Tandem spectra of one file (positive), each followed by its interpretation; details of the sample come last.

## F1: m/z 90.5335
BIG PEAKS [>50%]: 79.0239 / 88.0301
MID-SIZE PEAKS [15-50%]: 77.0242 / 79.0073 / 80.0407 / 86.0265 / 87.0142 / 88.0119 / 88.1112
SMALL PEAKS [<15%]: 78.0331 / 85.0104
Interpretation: No confident match or formula. It comes off at 8.9 min.

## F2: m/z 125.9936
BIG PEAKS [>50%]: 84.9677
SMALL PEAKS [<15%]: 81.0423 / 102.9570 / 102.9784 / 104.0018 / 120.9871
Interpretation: Likely inorganic or metal-containing ion. Confidence 0.80. It comes off at 10.5 min.

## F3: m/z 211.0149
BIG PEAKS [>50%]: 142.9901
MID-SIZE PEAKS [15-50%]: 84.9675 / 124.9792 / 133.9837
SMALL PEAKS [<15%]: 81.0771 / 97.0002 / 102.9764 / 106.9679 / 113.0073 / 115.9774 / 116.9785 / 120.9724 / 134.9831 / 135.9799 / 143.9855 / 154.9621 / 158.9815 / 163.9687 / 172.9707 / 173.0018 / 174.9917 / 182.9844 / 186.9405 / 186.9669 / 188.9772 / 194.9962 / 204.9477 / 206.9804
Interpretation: Likely inorganic or metal-containing ion. Confidence 0.80. It comes off at 0.7 min.

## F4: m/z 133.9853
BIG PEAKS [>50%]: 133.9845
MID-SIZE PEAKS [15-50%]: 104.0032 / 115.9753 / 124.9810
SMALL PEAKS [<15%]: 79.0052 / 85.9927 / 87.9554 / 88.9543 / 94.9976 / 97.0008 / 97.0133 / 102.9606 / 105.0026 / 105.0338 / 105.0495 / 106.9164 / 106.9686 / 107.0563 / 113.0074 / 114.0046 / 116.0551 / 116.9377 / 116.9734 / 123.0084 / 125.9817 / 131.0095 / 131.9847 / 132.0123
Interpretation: Likely inorganic or metal-containing ion. A better scan would help confirm this. Confidence 0.78. It comes off at 1.8 min.

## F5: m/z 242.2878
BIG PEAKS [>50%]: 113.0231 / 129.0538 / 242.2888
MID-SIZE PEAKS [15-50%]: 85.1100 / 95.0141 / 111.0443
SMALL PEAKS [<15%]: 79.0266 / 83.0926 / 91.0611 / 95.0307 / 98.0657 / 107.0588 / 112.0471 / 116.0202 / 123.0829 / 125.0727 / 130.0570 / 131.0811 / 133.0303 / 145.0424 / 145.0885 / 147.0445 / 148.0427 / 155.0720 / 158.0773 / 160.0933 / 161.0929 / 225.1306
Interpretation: No confident match or formula. It comes off at 8.5 min.

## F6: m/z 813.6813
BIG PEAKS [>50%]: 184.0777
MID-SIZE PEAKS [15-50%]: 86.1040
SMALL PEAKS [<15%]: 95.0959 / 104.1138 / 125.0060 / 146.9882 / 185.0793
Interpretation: Ion C47H94N2O6P+, likely [M+H]+ of C47H93N2O6P; structure open. Confidence 0.79. It comes off at 5.3 min.
Fragment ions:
  184.0777: C12H10NO+

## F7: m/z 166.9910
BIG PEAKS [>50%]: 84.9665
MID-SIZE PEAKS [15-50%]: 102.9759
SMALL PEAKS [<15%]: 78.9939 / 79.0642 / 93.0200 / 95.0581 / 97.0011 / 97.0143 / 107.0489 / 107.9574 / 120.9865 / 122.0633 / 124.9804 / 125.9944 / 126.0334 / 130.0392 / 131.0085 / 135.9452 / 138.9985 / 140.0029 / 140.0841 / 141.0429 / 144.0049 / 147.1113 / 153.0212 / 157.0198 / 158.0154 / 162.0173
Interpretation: Losses from the precursor: CH2O2 to 120.9865, CH2O2 + H2O to 102.9759. It comes off at 0.4 min.

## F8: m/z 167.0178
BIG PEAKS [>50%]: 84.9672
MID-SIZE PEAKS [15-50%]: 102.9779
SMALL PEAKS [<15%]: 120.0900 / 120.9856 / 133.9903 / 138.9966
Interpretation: Likely inorganic or metal-containing ion. Confidence 0.80. It comes off at 9.5 min.

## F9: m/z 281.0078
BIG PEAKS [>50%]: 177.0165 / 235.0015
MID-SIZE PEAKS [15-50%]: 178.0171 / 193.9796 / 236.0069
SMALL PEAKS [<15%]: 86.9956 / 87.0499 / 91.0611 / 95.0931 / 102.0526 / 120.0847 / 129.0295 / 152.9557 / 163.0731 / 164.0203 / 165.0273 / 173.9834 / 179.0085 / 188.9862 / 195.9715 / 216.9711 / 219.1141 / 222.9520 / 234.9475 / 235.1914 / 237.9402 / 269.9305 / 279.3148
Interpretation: Ranked ion formulas (unconfirmed): C7H9N2O8S+, score 0.40. It comes off at 2.4 min.

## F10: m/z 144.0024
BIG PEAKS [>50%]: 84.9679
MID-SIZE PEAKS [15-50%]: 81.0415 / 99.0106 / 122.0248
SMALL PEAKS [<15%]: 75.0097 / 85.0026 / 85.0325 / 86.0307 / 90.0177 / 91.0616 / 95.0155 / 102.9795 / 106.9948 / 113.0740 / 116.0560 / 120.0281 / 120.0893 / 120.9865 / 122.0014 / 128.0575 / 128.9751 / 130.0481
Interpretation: Likely inorganic or metal-containing ion. A better scan would help confirm this. Confidence 0.74. It comes off at 2.3 min.

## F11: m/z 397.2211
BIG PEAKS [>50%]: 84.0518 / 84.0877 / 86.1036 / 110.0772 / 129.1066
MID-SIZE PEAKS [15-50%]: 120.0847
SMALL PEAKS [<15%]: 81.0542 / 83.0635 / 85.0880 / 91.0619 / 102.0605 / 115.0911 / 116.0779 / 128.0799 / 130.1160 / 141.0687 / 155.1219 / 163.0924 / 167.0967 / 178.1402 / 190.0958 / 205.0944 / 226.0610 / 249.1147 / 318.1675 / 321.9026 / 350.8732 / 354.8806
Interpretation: No annotation. It comes off at 2.2 min.

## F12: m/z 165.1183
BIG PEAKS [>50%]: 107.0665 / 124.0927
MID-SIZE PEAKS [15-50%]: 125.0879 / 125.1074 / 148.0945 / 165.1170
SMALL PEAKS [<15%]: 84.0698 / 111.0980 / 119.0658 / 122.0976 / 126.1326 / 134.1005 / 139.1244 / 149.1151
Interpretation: No annotation. It comes off at 8.6 min.

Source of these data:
Instrument: impact
Study design: Mouse ears were infected intradermally with Leishmania major or left uninfected, and tissue from the lesion center and the surrounding edge was collected 8 weeks later. The study asks how infection changes host tissue metabolite profiles, mainly glycerophosphocholines.
Run details: method: organic extract, LC-MS positive; run type: pooled QC
Data set: Leishmania major ear infection Apr 2017
Keywords: cutaneous leishmaniasis, ear
